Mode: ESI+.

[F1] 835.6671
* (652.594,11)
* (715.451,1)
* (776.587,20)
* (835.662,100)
Ion formula C47H93N2NaO6P+; adduct and structure open. This scan alone may not settle the call. Eluted at 8.3 min.

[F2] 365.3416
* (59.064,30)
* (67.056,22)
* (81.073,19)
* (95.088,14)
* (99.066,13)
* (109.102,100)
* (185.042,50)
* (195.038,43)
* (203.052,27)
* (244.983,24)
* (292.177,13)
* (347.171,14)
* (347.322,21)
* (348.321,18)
Tentative composition C24H45O2+. Eluted at 3.8 min.

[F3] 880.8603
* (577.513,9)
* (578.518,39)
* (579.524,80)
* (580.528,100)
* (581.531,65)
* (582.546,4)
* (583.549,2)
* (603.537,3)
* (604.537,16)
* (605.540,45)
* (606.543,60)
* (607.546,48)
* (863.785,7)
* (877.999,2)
Tentative composition C56H112NO5+. The selected precursor is its M+2 isotope peak. Eluted at 10.7 min.

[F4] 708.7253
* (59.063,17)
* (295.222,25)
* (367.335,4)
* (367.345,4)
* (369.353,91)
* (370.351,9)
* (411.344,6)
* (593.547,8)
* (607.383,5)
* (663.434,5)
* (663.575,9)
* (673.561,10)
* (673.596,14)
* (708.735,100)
Candidate ion formulas, none certain: C46H94NO3+ (32% of fragment height). Eluted at 9.5 min.

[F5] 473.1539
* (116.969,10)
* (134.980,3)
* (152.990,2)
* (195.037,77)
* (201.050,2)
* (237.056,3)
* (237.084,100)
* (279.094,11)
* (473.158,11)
Candidate ion formulas, none certain: C23H25N2O9+ (90% of fragment height). Eluted at 10.8 min.

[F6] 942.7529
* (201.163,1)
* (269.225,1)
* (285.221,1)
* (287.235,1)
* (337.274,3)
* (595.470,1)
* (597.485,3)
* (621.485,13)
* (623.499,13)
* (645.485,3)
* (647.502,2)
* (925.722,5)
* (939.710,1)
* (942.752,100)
Ion formula C61H100NO6+; adduct and structure open. Class: Glycerolipids. Estimated probability 1.00. Eluted at 9.8 min.
Assigned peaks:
  201.163 = C15H21+
  269.225 = C20H29+
  285.221 = C20H29O+
  337.274 = C21H37O3+
  595.470 = C39H63O4+
  597.485 = C39H65O4+
  621.485 = C41H65O4+
  645.485 = C43H65O4+
  647.502 = C43H67O4+
  942.752 = C61H100NO6+ (precursor)

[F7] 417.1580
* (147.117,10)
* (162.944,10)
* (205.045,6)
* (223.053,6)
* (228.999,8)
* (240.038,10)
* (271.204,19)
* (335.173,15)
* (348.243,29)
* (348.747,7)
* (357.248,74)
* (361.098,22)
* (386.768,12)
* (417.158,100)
Tentative composition C19H31O6P2+. Eluted at 5.3 min.

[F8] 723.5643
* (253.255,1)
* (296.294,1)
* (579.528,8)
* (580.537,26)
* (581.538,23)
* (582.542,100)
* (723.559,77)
Candidate ion formulas, none certain: C38H80N2O8P+ (96% of fragment height). Eluted at 7.4 min.

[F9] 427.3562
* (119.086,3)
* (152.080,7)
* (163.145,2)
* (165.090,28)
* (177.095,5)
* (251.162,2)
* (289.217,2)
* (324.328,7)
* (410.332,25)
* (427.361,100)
Losses from the precursor: NH3 to 410.332. Small ions: 119.086 C9H11+. Eluted at 5.0 min.

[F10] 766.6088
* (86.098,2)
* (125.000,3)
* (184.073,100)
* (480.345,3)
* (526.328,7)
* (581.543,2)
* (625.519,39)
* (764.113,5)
Tentative composition C43H86NNaO6P+. Another ion of the same compound would help confirm this. Estimated probability 0.60. Eluted at 6.7 min.
Assigned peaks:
  526.328 = C26H50NNaO6P+

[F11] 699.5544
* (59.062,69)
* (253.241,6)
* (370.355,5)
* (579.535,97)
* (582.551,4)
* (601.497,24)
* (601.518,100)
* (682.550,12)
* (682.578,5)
Likely inorganic or metal-containing ion. Estimated probability 0.80. Eluted at 7.3 min.

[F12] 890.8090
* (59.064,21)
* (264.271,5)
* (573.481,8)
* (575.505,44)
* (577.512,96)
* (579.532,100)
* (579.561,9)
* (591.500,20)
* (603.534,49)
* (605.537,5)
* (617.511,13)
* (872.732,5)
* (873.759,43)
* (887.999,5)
Ion formula C56H108NO6+; adduct and structure open. This scan alone may not settle the call. Eluted at 10.2 min.

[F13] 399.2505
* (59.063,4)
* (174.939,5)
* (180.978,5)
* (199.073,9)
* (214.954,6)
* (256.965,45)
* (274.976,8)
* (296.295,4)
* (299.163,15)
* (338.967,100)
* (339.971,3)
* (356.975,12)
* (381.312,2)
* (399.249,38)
Tentative composition C18H40O7P+. Much of the strong signal is not assigned to this ion. Eluted at 19.3 min.

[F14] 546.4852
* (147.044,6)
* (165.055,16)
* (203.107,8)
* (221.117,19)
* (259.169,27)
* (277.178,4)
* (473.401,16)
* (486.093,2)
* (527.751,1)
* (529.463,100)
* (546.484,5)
[M+NH4]+ of C35H60O3; a weak lead is CCCCCCCCCCCCCCCCCCOC(=O)C=Cc1cc(C(C)(C)C)c(O)c(C(C)(C)C)c1 or something close to it. Estimated probability 0.67. Eluted at 8.4 min.
Assigned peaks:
  147.044 = C9H7O2+
  165.055 = C9H9O3+
  203.107 = C13H15O2+
  221.117 = C13H17O3+
  259.169 = C17H23O2+
  473.401 = C31H53O3+ (loss of C4H11N)
  529.463 = C35H61O3+ (loss of NH3)
  546.484 = C35H64NO3+ (precursor)
Possible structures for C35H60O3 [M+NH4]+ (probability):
  CCCCCCCCCCCCCCCCCCOC(=O)C=Cc1cc(C(C)(C)C)c(O)c(C(C)(C)C)c1, p=0.67
  none of these, p=0.33

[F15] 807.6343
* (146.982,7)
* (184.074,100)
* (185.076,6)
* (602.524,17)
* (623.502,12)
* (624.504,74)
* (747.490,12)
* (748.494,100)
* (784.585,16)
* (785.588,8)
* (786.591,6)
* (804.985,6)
Tentative composition C47H88N2O6P+. Estimated probability 0.69. Eluted at 6.7 min.
Assigned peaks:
  184.074 = C5H15NO4P+
  624.504 = C36H69N2O4P+•

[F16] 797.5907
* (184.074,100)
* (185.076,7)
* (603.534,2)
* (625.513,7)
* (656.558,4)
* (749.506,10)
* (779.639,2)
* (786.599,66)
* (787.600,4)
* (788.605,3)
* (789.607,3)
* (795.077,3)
A weak lead: SM 38:1;O2, C43H87N2O6P, [M+K]+. Another ion of the same compound would help confirm this. Estimated probability 0.56. Eluted at 7.1 min.

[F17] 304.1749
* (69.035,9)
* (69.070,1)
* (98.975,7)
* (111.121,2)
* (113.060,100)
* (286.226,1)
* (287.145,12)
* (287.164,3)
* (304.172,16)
Tentative composition C14H26NO6+. The call may need more than this one scan. Estimated probability 0.72. Eluted at 5.7 min.
Assigned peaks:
  113.060 = C6H9O2+
Possible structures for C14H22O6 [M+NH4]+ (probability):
  C=C(C)C(=O)OCCOCCOCCOC(=O)C(=C)C, p=0.38
  none of these, p=0.62

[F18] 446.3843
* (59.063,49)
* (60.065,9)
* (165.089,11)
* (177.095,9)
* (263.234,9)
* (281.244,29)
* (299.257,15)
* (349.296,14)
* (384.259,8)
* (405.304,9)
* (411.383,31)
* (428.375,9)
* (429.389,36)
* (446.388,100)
Losses from the precursor: H2O to 428.375. Eluted at 3.5 min.

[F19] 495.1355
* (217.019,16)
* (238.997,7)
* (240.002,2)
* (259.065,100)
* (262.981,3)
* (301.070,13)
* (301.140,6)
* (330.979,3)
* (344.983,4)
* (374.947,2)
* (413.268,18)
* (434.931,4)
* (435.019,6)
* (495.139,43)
Candidate ion formulas, none certain: C19H27O15+ (54% of fragment height); C20H23N4O11+ (63% of fragment height). Eluted at 14.9 min.

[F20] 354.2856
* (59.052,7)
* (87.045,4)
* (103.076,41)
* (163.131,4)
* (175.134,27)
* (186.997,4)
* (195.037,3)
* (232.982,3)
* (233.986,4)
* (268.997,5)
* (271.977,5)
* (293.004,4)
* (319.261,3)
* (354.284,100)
Small ions: 103.076 C5H11O2+, 87.045 C4H7O2+. Eluted at 14.2 min.

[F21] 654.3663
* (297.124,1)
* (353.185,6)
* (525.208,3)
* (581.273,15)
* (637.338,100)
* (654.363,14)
Candidate ion formulas, none certain: C37H52NO9+ (86% of fragment height). Eluted at 3.5 min.

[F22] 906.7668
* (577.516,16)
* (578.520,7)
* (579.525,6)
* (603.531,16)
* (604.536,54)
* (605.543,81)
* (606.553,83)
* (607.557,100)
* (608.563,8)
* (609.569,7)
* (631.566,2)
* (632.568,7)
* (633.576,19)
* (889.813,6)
Tentative composition C53H105NNaO8+. Another ion of the same compound would help confirm this. Eluted at 10.9 min.

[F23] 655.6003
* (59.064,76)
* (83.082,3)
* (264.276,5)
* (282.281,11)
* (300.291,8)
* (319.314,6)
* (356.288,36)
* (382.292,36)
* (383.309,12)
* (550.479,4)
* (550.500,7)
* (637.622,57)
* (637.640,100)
Tentative composition C39H79N2O5+. Another ion of the same compound would help confirm this. Eluted at 8.5 min.

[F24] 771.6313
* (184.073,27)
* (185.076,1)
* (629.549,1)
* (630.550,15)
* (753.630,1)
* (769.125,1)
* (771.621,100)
A weak lead: SM 39:2;O2, C44H87N2O6P, [M+H]+. Estimated probability 0.56. Eluted at 7.2 min.
Assigned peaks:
  184.073 = C5H15NO4P+

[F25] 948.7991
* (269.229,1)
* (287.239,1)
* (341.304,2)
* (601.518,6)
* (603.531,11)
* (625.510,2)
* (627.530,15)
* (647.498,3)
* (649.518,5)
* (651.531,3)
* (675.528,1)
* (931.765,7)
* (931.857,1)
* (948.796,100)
Ion formula C61H106NO6+; adduct and structure open. This scan alone may not settle the call. Eluted at 10.4 min.

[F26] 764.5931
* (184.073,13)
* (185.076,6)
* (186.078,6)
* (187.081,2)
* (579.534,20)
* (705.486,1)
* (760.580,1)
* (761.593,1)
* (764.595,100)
Tentative composition C43H84NNaO6P+. Another ion of the same compound would help confirm this. Eluted at 6.9 min.

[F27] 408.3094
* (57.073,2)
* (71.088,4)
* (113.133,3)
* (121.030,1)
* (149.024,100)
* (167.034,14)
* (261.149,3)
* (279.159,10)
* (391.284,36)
Likely formula C24H38O4 ([M+NH4]+, ion C24H42NO4+). Estimated probability 0.87. Eluted at 4.2 min.
Assigned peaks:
  149.024 = C8H5O3+
  167.034 = C8H7O4+
  279.159 = C16H23O4+
  391.284 = C24H39O4+ (loss of NH3)
Possible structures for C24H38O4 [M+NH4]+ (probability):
  Bis(2-ethylhexyl) terephthalate, CCCCC(CC)COC(=O)c1ccc(C(=O)OCC(CC)CCCC)cc1, p=0.30
  bis(2-ethylhexyl) benzene-1,3-dicarboxylate, CCCCC(CC)COC(=O)c1cccc(C(=O)OCC(CC)CCCC)c1, p=0.09
  dioctyl benzene-1,4-dicarboxylate, CCCCCCCCOC(=O)c1ccc(C(=O)OCCCCCCCC)cc1, p=0.06
  bis(6-methylheptyl) benzene-1,3-dicarboxylate, CC(C)CCCCCOC(=O)c1cccc(C(=O)OCCCCCC(C)C)c1, p=0.04
  dioctyl benzene-1,3-dicarboxylate, CCCCCCCCOC(=O)c1cccc(C(=O)OCCCCCCCC)c1, p=0.04
  none of these, p=0.47

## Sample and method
Species: Homo sapiens
Study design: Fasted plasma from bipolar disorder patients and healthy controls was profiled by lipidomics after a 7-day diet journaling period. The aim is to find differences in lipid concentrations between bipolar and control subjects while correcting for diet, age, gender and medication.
This injection: method: positive mode QTOF; material: fasted plasma; clinical group: bipolar disorder (type I)
Project: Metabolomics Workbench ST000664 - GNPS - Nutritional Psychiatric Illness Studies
